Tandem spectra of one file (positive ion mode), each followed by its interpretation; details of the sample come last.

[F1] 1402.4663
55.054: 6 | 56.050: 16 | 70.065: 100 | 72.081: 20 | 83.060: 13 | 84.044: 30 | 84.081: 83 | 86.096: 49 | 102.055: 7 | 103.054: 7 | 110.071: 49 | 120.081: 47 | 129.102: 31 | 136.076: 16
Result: Small ions: 136.076 C8H10NO+, 129.102 C6H13N2O+, 120.081 C8H10N+, 110.071 C5H8N3+, 103.054 C8H7+, 102.055 C4H8NO2+, 86.096 C5H12N+, 84.081 C5H10N+, 84.044 C4H6NO+, 83.060 C4H7N2+, 72.081 C4H10N+, 70.065 C4H8N+, 56.050 C3H6N+, 55.054 C4H7+. Possible markers: 136.076 (tyrosine immonium), 120.081 (phenylalanine immonium), 110.071 (histidine immonium). Formula: undetermined. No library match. It comes off at 293 s.

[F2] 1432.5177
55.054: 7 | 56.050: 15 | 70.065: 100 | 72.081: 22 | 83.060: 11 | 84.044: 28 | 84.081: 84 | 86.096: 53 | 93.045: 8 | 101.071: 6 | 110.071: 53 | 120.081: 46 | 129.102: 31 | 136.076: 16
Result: Small ions: 136.076 C8H10NO+, 129.102 C6H13N2O+, 120.081 C8H10N+, 110.071 C5H8N3+, 101.071 C4H9N2O+, 93.045 C5H5N2+, 86.096 C5H12N+, 84.081 C5H10N+, 84.044 C4H6NO+, 83.060 C4H7N2+, 72.081 C4H10N+, 70.065 C4H8N+, 56.050 C3H6N+, 55.054 C4H7+. Possible markers: 136.076 (tyrosine immonium), 120.081 (phenylalanine immonium), 110.071 (histidine immonium). Formula: undetermined. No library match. It comes off at 291 s.

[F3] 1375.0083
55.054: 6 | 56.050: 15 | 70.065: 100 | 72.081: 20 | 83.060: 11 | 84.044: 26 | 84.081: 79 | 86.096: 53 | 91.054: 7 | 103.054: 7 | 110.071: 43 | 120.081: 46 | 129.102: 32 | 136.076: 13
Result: Small ions: 136.076 C8H10NO+, 129.102 C6H13N2O+, 120.081 C8H10N+, 110.071 C5H8N3+, 103.054 C8H7+, 91.054 C7H7+, 86.096 C5H12N+, 84.081 C5H10N+, 84.044 C4H6NO+, 83.060 C4H7N2+, 72.081 C4H10N+, 70.065 C4H8N+, 56.050 C3H6N+, 55.054 C4H7+. Possible markers: 120.081 (phenylalanine immonium), 110.071 (histidine immonium), 86.096 (leucine or isoleucine immonium). Formula: undetermined. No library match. It comes off at 293 s.

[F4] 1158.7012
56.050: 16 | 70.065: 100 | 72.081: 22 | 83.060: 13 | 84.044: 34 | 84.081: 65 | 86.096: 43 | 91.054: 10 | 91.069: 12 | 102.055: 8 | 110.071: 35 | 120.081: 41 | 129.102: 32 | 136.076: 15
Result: Small ions: 136.076 C8H10NO+, 129.102 C6H13N2O+, 120.081 C8H10N+, 110.071 C5H8N3+, 102.055 C4H8NO2+, 91.054 C7H7+, 86.096 C5H12N+, 84.081 C5H10N+, 84.044 C4H6NO+, 83.060 C4H7N2+, 72.081 C4H10N+, 70.065 C4H8N+, 56.050 C3H6N+. Possible markers: 136.076 (tyrosine immonium), 120.081 (phenylalanine immonium), 110.071 (histidine immonium). Formula: undetermined. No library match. It comes off at 289 s.

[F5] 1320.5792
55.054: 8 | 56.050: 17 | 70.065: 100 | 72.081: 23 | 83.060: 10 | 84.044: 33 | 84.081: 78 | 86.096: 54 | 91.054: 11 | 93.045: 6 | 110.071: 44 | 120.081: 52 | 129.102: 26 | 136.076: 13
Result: Small ions: 136.076 C8H10NO+, 129.102 C6H13N2O+, 120.081 C8H10N+, 110.071 C5H8N3+, 93.045 C5H5N2+, 91.054 C7H7+, 86.096 C5H12N+, 84.081 C5H10N+, 84.044 C4H6NO+, 83.060 C4H7N2+, 72.081 C4H10N+, 70.065 C4H8N+, 56.050 C3H6N+, 55.054 C4H7+. Possible markers: 120.081 (phenylalanine immonium), 110.071 (histidine immonium), 86.096 (leucine or isoleucine immonium). Formula: undetermined. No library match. It comes off at 294 s.

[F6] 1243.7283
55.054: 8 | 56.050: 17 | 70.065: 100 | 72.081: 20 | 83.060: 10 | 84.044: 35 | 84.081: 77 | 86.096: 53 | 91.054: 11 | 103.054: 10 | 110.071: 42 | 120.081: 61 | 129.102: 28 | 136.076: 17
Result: Small ions: 136.076 C8H10NO+, 129.102 C6H13N2O+, 120.081 C8H10N+, 110.071 C5H8N3+, 103.054 C8H7+, 91.054 C7H7+, 86.096 C5H12N+, 84.081 C5H10N+, 84.044 C4H6NO+, 83.060 C4H7N2+, 72.081 C4H10N+, 70.065 C4H8N+, 56.050 C3H6N+, 55.054 C4H7+. Possible markers: 136.076 (tyrosine immonium), 120.081 (phenylalanine immonium), 110.071 (histidine immonium). Formula: undetermined. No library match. It comes off at 292 s.

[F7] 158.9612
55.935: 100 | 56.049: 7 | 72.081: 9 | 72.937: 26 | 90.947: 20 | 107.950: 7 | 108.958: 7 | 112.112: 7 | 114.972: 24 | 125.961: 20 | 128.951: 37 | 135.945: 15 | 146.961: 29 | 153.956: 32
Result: Likely inorganic or metal-containing ion. It comes off at 287 s.

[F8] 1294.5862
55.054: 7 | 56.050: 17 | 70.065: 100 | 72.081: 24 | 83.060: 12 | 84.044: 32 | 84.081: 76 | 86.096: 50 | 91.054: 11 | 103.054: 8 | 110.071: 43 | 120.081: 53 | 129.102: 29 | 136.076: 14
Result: Small ions: 136.076 C8H10NO+, 129.102 C6H13N2O+, 120.081 C8H10N+, 110.071 C5H8N3+, 103.054 C8H7+, 91.054 C7H7+, 86.096 C5H12N+, 84.081 C5H10N+, 84.044 C4H6NO+, 83.060 C4H7N2+, 72.081 C4H10N+, 70.065 C4H8N+, 56.050 C3H6N+, 55.054 C4H7+. Possible markers: 120.081 (phenylalanine immonium), 110.071 (histidine immonium), 86.096 (leucine or isoleucine immonium). Formula: undetermined. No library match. It comes off at 290 s.

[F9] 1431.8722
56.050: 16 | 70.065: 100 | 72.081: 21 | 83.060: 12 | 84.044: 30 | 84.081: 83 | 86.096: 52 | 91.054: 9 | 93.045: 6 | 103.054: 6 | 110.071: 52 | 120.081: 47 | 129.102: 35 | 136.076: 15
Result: Small ions: 136.076 C8H10NO+, 129.102 C6H13N2O+, 120.081 C8H10N+, 110.071 C5H8N3+, 103.054 C8H7+, 93.045 C5H5N2+, 91.054 C7H7+, 86.096 C5H12N+, 84.081 C5H10N+, 84.044 C4H6NO+, 83.060 C4H7N2+, 72.081 C4H10N+, 70.065 C4H8N+, 56.050 C3H6N+. Possible markers: 136.076 (tyrosine immonium), 120.081 (phenylalanine immonium), 110.071 (histidine immonium). Formula: undetermined. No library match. It comes off at 291 s.

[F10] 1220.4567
55.054: 8 [C4H7+] | 56.050: 16 [C3H6N+] | 70.065: 100 [C4H8N+] | 72.081: 23 [C4H10N+] | 83.060: 10 [C4H7N2+] | 84.044: 31 [C4H6NO+] | 84.081: 68 [C5H10N+] | 86.096: 50 [C5H12N+] | 91.054: 8 [C7H7+] | 103.054: 8 [C8H7+] | 110.071: 38 [C5H8N3+] | 120.081: 56 [C8H10N+] | 129.102: 30 [C6H13N2O+] | 136.076: 13 [C8H10NO+]
Result: Best ion formula, uncertain: C53H70N15O15S2+. Another ion of the same compound would help confirm this. It comes off at 293 s.

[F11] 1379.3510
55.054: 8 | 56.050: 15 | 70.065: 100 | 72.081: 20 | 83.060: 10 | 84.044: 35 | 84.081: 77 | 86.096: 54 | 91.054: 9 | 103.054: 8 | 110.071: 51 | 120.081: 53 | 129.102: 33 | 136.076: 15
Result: Small ions: 136.076 C8H10NO+, 129.102 C6H13N2O+, 120.081 C8H10N+, 110.071 C5H8N3+, 103.054 C8H7+, 91.054 C7H7+, 86.096 C5H12N+, 84.081 C5H10N+, 84.044 C4H6NO+, 83.060 C4H7N2+, 72.081 C4H10N+, 70.065 C4H8N+, 56.050 C3H6N+, 55.054 C4H7+. Possible markers: 136.076 (tyrosine immonium), 120.081 (phenylalanine immonium), 110.071 (histidine immonium). Formula: undetermined. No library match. It comes off at 290 s.

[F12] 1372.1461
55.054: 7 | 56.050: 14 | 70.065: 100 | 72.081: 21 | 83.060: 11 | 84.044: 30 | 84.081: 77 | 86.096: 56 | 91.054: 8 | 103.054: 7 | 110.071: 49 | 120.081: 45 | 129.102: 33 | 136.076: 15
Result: Small ions: 136.076 C8H10NO+, 129.102 C6H13N2O+, 120.081 C8H10N+, 110.071 C5H8N3+, 103.054 C8H7+, 91.054 C7H7+, 86.096 C5H12N+, 84.081 C5H10N+, 84.044 C4H6NO+, 83.060 C4H7N2+, 72.081 C4H10N+, 70.065 C4H8N+, 56.050 C3H6N+, 55.054 C4H7+. Possible markers: 120.081 (phenylalanine immonium), 110.071 (histidine immonium), 86.096 (leucine or isoleucine immonium). Formula: undetermined. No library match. It comes off at 292 s.

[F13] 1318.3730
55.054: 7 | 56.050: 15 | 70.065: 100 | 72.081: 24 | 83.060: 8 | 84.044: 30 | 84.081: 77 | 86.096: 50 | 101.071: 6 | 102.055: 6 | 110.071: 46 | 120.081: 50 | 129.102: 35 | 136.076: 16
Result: Small ions: 136.076 C8H10NO+, 129.102 C6H13N2O+, 120.081 C8H10N+, 110.071 C5H8N3+, 102.055 C4H8NO2+, 101.071 C4H9N2O+, 86.096 C5H12N+, 84.081 C5H10N+, 84.044 C4H6NO+, 83.060 C4H7N2+, 72.081 C4H10N+, 70.065 C4H8N+, 56.050 C3H6N+, 55.054 C4H7+. Possible markers: 136.076 (tyrosine immonium), 120.081 (phenylalanine immonium), 110.071 (histidine immonium). Formula: undetermined. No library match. It comes off at 290 s.

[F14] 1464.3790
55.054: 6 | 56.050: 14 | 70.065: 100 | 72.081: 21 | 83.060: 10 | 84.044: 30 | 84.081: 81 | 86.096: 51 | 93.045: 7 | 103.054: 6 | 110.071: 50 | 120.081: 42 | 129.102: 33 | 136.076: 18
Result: Small ions: 136.076 C8H10NO+, 129.102 C6H13N2O+, 120.081 C8H10N+, 110.071 C5H8N3+, 103.054 C8H7+, 93.045 C5H5N2+, 86.096 C5H12N+, 84.081 C5H10N+, 84.044 C4H6NO+, 83.060 C4H7N2+, 72.081 C4H10N+, 70.065 C4H8N+, 56.050 C3H6N+, 55.054 C4H7+. Possible markers: 136.076 (tyrosine immonium), 120.081 (phenylalanine immonium), 110.071 (histidine immonium). Formula: undetermined. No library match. It comes off at 293 s.

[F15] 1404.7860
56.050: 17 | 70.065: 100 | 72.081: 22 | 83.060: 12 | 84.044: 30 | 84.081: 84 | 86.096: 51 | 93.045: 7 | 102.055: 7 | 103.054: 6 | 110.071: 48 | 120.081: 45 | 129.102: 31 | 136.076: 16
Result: Small ions: 136.076 C8H10NO+, 129.102 C6H13N2O+, 120.081 C8H10N+, 110.071 C5H8N3+, 103.054 C8H7+, 102.055 C4H8NO2+, 93.045 C5H5N2+, 86.096 C5H12N+, 84.081 C5H10N+, 84.044 C4H6NO+, 83.060 C4H7N2+, 72.081 C4H10N+, 70.065 C4H8N+, 56.050 C3H6N+. Possible markers: 136.076 (tyrosine immonium), 120.081 (phenylalanine immonium), 110.071 (histidine immonium). Formula: undetermined. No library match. It comes off at 294 s.

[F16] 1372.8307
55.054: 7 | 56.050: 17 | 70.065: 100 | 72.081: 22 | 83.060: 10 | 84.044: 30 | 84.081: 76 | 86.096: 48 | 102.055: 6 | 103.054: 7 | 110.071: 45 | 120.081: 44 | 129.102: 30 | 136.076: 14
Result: Small ions: 136.076 C8H10NO+, 129.102 C6H13N2O+, 120.081 C8H10N+, 110.071 C5H8N3+, 103.054 C8H7+, 102.055 C4H8NO2+, 86.096 C5H12N+, 84.081 C5H10N+, 84.044 C4H6NO+, 83.060 C4H7N2+, 72.081 C4H10N+, 70.065 C4H8N+, 56.050 C3H6N+, 55.054 C4H7+. Possible markers: 120.081 (phenylalanine immonium), 110.071 (histidine immonium), 86.096 (leucine or isoleucine immonium). Formula: undetermined. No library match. It comes off at 292 s.

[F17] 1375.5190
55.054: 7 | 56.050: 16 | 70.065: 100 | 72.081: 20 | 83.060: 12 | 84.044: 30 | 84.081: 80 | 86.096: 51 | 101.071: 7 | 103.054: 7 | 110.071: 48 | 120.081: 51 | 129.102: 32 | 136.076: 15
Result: Small ions: 136.076 C8H10NO+, 129.102 C6H13N2O+, 120.081 C8H10N+, 110.071 C5H8N3+, 103.054 C8H7+, 101.071 C4H9N2O+, 86.096 C5H12N+, 84.081 C5H10N+, 84.044 C4H6NO+, 83.060 C4H7N2+, 72.081 C4H10N+, 70.065 C4H8N+, 56.050 C3H6N+, 55.054 C4H7+. Possible markers: 136.076 (tyrosine immonium), 120.081 (phenylalanine immonium), 110.071 (histidine immonium). Formula: undetermined. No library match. It comes off at 292 s.

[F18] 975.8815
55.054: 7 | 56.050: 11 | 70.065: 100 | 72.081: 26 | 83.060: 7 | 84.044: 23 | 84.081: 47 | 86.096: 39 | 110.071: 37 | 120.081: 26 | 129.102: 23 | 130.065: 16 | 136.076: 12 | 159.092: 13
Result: Small ions: 159.092 C10H11N2+, 136.076 C8H10NO+, 130.065 C9H8N+, 129.102 C6H13N2O+, 120.081 C8H10N+, 110.071 C5H8N3+, 86.096 C5H12N+, 84.081 C5H10N+, 84.044 C4H6NO+, 83.060 C4H7N2+, 72.081 C4H10N+, 70.065 C4H8N+, 56.050 C3H6N+, 55.054 C4H7+. Possible markers: 130.065 (indole methylene), 120.081 (phenylalanine immonium), 110.071 (histidine immonium). Formula: undetermined. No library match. It comes off at 288 s.

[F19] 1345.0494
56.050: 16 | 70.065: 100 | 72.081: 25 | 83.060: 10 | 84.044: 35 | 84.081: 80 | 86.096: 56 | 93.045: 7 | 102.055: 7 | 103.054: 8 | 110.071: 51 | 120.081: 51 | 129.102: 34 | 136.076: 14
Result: Small ions: 136.076 C8H10NO+, 129.102 C6H13N2O+, 120.081 C8H10N+, 110.071 C5H8N3+, 103.054 C8H7+, 102.055 C4H8NO2+, 93.045 C5H5N2+, 86.096 C5H12N+, 84.081 C5H10N+, 84.044 C4H6NO+, 83.060 C4H7N2+, 72.081 C4H10N+, 70.065 C4H8N+, 56.050 C3H6N+. Possible markers: 120.081 (phenylalanine immonium), 110.071 (histidine immonium), 86.096 (leucine or isoleucine immonium). Formula: undetermined. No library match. It comes off at 294 s.

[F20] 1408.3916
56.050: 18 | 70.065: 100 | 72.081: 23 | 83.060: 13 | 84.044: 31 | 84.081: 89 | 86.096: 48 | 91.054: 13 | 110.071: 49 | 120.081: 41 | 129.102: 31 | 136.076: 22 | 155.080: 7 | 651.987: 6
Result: Small ions: 136.076 C8H10NO+, 129.102 C6H13N2O+, 120.081 C8H10N+, 110.071 C5H8N3+, 91.054 C7H7+, 86.096 C5H12N+, 84.081 C5H10N+, 84.044 C4H6NO+, 83.060 C4H7N2+, 72.081 C4H10N+, 70.065 C4H8N+, 56.050 C3H6N+. Possible markers: 136.076 (tyrosine immonium), 120.081 (phenylalanine immonium), 110.071 (histidine immonium). Formula: undetermined. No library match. It comes off at 289 s.

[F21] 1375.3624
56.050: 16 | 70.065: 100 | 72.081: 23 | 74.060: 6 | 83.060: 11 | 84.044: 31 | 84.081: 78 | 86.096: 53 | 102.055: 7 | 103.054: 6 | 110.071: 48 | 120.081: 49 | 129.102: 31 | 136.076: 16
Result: Small ions: 136.076 C8H10NO+, 129.102 C6H13N2O+, 120.081 C8H10N+, 110.071 C5H8N3+, 103.054 C8H7+, 102.055 C4H8NO2+, 86.096 C5H12N+, 84.081 C5H10N+, 84.044 C4H6NO+, 83.060 C4H7N2+, 74.060 C3H8NO+, 72.081 C4H10N+, 70.065 C4H8N+, 56.050 C3H6N+. Possible markers: 136.076 (tyrosine immonium), 120.081 (phenylalanine immonium), 110.071 (histidine immonium). Formula: undetermined. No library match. It comes off at 291 s.

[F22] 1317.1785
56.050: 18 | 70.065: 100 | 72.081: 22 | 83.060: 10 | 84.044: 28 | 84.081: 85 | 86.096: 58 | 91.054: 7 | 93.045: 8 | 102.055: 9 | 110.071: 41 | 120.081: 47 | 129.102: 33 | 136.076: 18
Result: Small ions: 136.076 C8H10NO+, 129.102 C6H13N2O+, 120.081 C8H10N+, 110.071 C5H8N3+, 102.055 C4H8NO2+, 93.045 C5H5N2+, 91.054 C7H7+, 86.096 C5H12N+, 84.081 C5H10N+, 84.044 C4H6NO+, 83.060 C4H7N2+, 72.081 C4H10N+, 70.065 C4H8N+, 56.050 C3H6N+. Possible markers: 136.076 (tyrosine immonium), 120.081 (phenylalanine immonium), 110.071 (histidine immonium). Formula: undetermined. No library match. It comes off at 291 s.

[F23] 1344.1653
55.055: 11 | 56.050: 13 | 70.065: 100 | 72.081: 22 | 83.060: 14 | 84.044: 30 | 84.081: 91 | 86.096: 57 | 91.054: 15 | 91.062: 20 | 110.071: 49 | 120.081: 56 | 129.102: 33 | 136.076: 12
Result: Small ions: 136.076 C8H10NO+, 129.102 C6H13N2O+, 120.081 C8H10N+, 110.071 C5H8N3+, 91.054 C7H7+, 86.096 C5H12N+, 84.081 C5H10N+, 84.044 C4H6NO+, 83.060 C4H7N2+, 72.081 C4H10N+, 70.065 C4H8N+, 56.050 C3H6N+, 55.055 C4H7+. Possible markers: 120.081 (phenylalanine immonium), 110.071 (histidine immonium), 86.096 (leucine or isoleucine immonium). Formula: undetermined. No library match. It comes off at 289 s.

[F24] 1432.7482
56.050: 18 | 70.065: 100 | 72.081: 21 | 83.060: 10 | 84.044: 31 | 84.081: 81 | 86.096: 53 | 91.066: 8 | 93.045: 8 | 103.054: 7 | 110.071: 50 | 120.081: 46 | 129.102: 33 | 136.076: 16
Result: Small ions: 136.076 C8H10NO+, 129.102 C6H13N2O+, 120.081 C8H10N+, 110.071 C5H8N3+, 103.054 C8H7+, 93.045 C5H5N2+, 86.096 C5H12N+, 84.081 C5H10N+, 84.044 C4H6NO+, 83.060 C4H7N2+, 72.081 C4H10N+, 70.065 C4H8N+, 56.050 C3H6N+. Possible markers: 136.076 (tyrosine immonium), 120.081 (phenylalanine immonium), 110.071 (histidine immonium). Formula: undetermined. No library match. It comes off at 294 s.

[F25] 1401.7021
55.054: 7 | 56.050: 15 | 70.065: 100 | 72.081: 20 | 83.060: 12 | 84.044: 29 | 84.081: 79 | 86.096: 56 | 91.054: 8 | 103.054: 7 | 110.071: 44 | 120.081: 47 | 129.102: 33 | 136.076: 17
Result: Small ions: 136.076 C8H10NO+, 129.102 C6H13N2O+, 120.081 C8H10N+, 110.071 C5H8N3+, 103.054 C8H7+, 91.054 C7H7+, 86.096 C5H12N+, 84.081 C5H10N+, 84.044 C4H6NO+, 83.060 C4H7N2+, 72.081 C4H10N+, 70.065 C4H8N+, 56.050 C3H6N+, 55.054 C4H7+. Possible markers: 136.076 (tyrosine immonium), 120.081 (phenylalanine immonium), 110.071 (histidine immonium). Formula: undetermined. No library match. It comes off at 294 s.

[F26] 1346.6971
56.050: 15 [C3H6N+] | 70.065: 100 [C4H8N+] | 72.081: 20 [C4H10N+] | 83.060: 10 [C4H7N2+] | 84.044: 30 [C4H6NO+] | 84.081: 77 [C5H10N+] | 86.096: 53 [C5H12N+] | 91.054: 7 [C7H7+] | 93.045: 8 [C5H5N2+] | 103.054: 7 [C8H7+] | 110.071: 47 [C5H8N3+] | 120.081: 46 [C8H10N+] | 129.102: 29 [C6H13N2O+] | 136.076: 17 [C8H10NO+]
Result: Best ion formula, uncertain: C60H96N15O20+. Another ion of the same compound would help confirm this. It comes off at 292 s.

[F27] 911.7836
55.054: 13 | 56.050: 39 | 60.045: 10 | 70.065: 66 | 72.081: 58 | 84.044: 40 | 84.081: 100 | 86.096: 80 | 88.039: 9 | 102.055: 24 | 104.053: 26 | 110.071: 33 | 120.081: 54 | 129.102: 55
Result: Small ions: 129.102 C6H13N2O+, 120.081 C8H10N+, 110.071 C5H8N3+, 102.055 C4H8NO2+, 88.039 C3H6NO2+, 86.096 C5H12N+, 84.081 C5H10N+, 84.044 C4H6NO+, 72.081 C4H10N+, 70.065 C4H8N+, 60.045 C2H6NO+, 56.050 C3H6N+, 55.054 C4H7+. Possible markers: 120.081 (phenylalanine immonium), 110.071 (histidine immonium), 86.096 (leucine or isoleucine immonium). Formula: undetermined. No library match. It comes off at 290 s.

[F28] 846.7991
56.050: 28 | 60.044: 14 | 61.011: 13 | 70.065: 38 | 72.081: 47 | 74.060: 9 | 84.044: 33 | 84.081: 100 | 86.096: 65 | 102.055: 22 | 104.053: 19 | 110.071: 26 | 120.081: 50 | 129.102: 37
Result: Small ions: 129.102 C6H13N2O+, 120.081 C8H10N+, 110.071 C5H8N3+, 102.055 C4H8NO2+, 86.096 C5H12N+, 84.081 C5H10N+, 84.044 C4H6NO+, 74.060 C3H8NO+, 72.081 C4H10N+, 70.065 C4H8N+, 60.044 C2H6NO+, 56.050 C3H6N+. Possible markers: 120.081 (phenylalanine immonium), 110.071 (histidine immonium), 86.096 (leucine or isoleucine immonium). Formula: undetermined. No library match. It comes off at 288 s.

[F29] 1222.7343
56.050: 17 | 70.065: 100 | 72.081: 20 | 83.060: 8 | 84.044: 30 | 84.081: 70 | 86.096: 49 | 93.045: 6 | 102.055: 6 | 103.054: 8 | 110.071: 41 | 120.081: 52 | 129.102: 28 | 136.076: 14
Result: Small ions: 136.076 C8H10NO+, 129.102 C6H13N2O+, 120.081 C8H10N+, 110.071 C5H8N3+, 103.054 C8H7+, 102.055 C4H8NO2+, 93.045 C5H5N2+, 86.096 C5H12N+, 84.081 C5H10N+, 84.044 C4H6NO+, 83.060 C4H7N2+, 72.081 C4H10N+, 70.065 C4H8N+, 56.050 C3H6N+. Possible markers: 120.081 (phenylalanine immonium), 110.071 (histidine immonium), 86.096 (leucine or isoleucine immonium). Formula: undetermined. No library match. It comes off at 292 s.

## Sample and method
Organism or sample type: Mus musculus
Acquired on: Q Exactive
Preparation in this study: Tissue and feces homogenized in PBS, extracted with cold 70% methanol, diluted 1:1 with internal standard; C18 UPLC (12 min gradient), Q Exactive positive mode data-dependent MS/MS.
Material: feces
Genotype: wild type
Extract: 70% methanol
Title: BAAT knockout mouse metabolome
